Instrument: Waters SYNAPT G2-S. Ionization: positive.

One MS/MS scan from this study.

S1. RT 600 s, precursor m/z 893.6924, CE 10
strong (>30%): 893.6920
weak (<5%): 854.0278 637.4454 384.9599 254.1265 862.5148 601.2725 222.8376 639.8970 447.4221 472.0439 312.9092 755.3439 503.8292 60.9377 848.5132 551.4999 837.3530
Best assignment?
Tentative composition C55H98KO6+. Another ion of the same compound would help confirm this.
